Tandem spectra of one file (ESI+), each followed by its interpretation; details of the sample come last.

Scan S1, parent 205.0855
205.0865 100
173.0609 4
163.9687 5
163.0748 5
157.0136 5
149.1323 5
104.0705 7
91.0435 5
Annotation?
Ion formula probably C12H13O3+. A better scan would help confirm this. RT = 924 s

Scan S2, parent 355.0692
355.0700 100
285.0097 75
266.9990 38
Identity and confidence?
Likely siloxane background ion. RT = 907 s

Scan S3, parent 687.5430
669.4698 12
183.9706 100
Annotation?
Likely inorganic or metal-containing ion. RT = 916 s

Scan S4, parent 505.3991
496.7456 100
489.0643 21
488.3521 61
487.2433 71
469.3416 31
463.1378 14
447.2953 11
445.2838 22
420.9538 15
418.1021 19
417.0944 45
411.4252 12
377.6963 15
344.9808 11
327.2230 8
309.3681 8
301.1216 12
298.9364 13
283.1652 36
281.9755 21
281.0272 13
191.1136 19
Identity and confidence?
Ion formula probably C30H53N2O4+. A better scan would help confirm this. Some main peaks are unassigned, so the spectrum may be mixed. RT = 922 s

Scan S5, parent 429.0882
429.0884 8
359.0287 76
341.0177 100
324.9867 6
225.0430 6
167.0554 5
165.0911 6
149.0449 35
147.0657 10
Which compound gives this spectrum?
Likely siloxane background ion. RT = 907 s

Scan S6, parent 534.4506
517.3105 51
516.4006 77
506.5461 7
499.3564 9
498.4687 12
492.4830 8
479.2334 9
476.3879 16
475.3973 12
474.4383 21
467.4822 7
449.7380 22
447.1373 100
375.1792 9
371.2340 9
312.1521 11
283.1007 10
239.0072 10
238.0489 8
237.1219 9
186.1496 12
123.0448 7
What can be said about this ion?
Ion formula probably C33H60NO4+. Some main peaks are unassigned, so the spectrum may be mixed. RT = 928 s

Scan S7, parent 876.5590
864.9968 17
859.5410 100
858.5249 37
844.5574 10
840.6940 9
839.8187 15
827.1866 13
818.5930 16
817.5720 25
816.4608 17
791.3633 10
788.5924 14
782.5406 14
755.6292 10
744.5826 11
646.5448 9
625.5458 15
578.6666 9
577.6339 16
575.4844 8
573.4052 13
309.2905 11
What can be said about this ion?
Ion formula probably C45H83NO13P+. A better scan would help confirm this. RT = 897 s

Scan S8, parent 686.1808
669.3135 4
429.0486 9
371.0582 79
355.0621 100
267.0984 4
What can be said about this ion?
Likely siloxane background ion. A better scan would help confirm this. RT = 957 s

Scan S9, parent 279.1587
149.0234 100 C8H5O3+
Annotation?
Likely formula C16H22O4 ([M+H]+, ion C16H23O4+). Class: Benzene and substituted derivatives. RT = 956 s.
Chance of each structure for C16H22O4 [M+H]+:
Dibutyl phthalate, CCCCOC(=O)c1ccccc1C(=O)OCCCC: 0.27
Octyl hydrogen phthalate, CCCCCCCCOC(=O)c1ccccc1C(=O)O: 0.07
Diisobutyl phthalate, CC(C)COC(=O)c1ccccc1C(=O)OCC(C)C: 0.07
not listed: 0.59

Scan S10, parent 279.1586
229.9237 4
149.0234 100 C8H5O3+
Which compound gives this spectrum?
Likely formula C16H22O4 ([M+H]+, ion C16H23O4+). Class: Benzene and substituted derivatives. RT = 927 s.
Chance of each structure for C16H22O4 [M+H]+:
Dibutyl phthalate, CCCCOC(=O)c1ccccc1C(=O)OCCCC: 0.27
Diisobutyl phthalate, CC(C)COC(=O)c1ccccc1C(=O)OCC(C)C: 0.07
Octyl hydrogen phthalate, CCCCCCCCOC(=O)c1ccccc1C(=O)O: 0.06
not listed: 0.60

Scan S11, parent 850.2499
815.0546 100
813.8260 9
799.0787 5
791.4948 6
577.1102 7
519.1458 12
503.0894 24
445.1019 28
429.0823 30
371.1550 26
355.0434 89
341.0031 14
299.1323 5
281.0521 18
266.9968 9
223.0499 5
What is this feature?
Likely siloxane background ion. A better scan would help confirm this. RT = 945 s

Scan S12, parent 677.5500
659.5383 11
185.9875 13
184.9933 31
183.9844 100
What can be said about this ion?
Likely inorganic or metal-containing ion. A better scan would help confirm this. RT = 954 s

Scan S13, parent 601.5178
601.5198 100 C39H69O4+ (precursor)
265.2528 19 C18H33O+
263.2373 16 C18H31O+
247.2424 9 C18H31+
175.1482 6 C13H19+
163.1484 7 C12H19+
161.1326 7 C12H17+
153.1275 5 C10H17O+
151.1483 5 C11H19+
149.1326 13 C11H17+
147.1171 5 C11H15+
137.1326 8 C10H17+
135.1170 22 C10H15+
133.1014 6 C10H13+
123.1169 17 C9H15+
121.1012 24 C9H13+
111.1169 8 C8H15+
109.1011 28 C8H13+
107.0855 11 C8H11+
97.1011 13 C7H13+
95.0854 40 C7H11+
93.0697 12 C7H9+
Identity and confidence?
Likely formula C39H70O5 ([M+H-H2O]+, ion C39H69O4+). RT = 925 s

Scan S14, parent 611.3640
555.3031 17 C36H44O3P+ (C4H8 lost)
499.2401 100 C32H36O3P+
443.1778 18 C28H28O3P+
Identity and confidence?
Ion formula probably C40H52O3P+. Class: Benzene and substituted derivatives. RT = 943 s.
Chance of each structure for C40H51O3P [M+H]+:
CC(C)(C)c1ccc(OP(Oc2ccc(-c3ccccc3)cc2)Oc2ccc(C(C)(C)C)cc2C(C)(C)C)c(C(C)(C)C)c1 (in silico): 0.10
not listed: 0.90

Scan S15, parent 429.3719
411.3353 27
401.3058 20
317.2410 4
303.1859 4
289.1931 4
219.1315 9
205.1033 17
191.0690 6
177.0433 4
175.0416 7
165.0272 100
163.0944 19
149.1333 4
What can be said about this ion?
Ion formula C29H49O2+; adduct and structure open. A better scan would help confirm this. Some main peaks are unassigned, so the spectrum may be mixed. RT = 951 s

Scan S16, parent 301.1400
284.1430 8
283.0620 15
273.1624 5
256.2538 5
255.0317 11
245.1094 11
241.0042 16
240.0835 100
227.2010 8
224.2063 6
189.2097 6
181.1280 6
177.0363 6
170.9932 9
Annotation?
Ion formula probably C16H22NaO4+. A better scan would help confirm this. Some main peaks are unassigned, so the spectrum may be mixed. RT = 935 s

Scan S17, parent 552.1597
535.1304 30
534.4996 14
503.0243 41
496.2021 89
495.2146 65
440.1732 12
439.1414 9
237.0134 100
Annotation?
Likely siloxane background ion. A better scan would help confirm this. RT = 900 s

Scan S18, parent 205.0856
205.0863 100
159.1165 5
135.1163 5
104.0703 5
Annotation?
Ion formula probably C12H13O3+. A better scan would help confirm this. RT = 888 s

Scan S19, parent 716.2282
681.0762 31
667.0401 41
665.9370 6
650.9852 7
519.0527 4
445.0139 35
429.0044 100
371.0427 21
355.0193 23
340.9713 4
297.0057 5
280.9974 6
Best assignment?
Likely siloxane background ion. A better scan would help confirm this. RT = 899 s

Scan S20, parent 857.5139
615.5567 9 C37H75O6+
601.2698 4
597.4730 98 C35H65O7+
575.4849 45 C40H63O2+
283.0062 100
Best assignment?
Likely formula C43H79O13P ([M+Na]+, ion C43H79NaO13P+). Class: Glycerophospholipids. A better scan would help confirm this. RT = 915 s

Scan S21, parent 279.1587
229.9240 5
149.0234 100 C8H5O3+
What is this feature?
Likely formula C16H22O4 ([M+H]+, ion C16H23O4+). Class: Benzene and substituted derivatives. RT = 887 s.
Chance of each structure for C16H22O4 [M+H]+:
Dibutyl phthalate, CCCCOC(=O)c1ccccc1C(=O)OCCCC: 0.30
Diisobutyl phthalate, CC(C)COC(=O)c1ccccc1C(=O)OCC(C)C: 0.08
MEHP, CCCCC(CC)COC(=O)c1ccccc1C(=O)O: 0.05
Octyl hydrogen phthalate, CCCCCCCCOC(=O)c1ccccc1C(=O)O: 0.05
not listed: 0.52

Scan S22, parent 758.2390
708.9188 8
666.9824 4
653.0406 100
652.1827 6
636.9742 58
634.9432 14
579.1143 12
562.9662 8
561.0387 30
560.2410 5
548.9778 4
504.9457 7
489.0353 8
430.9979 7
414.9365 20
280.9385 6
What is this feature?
Likely siloxane background ion. A better scan would help confirm this. RT = 924 s

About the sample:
Sample origin: Homo sapiens
MS platform: LTQ Velos ETD
Preparation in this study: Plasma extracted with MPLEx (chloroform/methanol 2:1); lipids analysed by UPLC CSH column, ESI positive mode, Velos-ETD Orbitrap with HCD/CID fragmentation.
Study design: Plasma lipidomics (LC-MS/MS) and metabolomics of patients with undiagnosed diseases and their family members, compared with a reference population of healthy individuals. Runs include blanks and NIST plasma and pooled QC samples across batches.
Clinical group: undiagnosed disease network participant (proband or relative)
Material: blood plasma
Method: LC-MS/MS lipidomics, positive mode
Data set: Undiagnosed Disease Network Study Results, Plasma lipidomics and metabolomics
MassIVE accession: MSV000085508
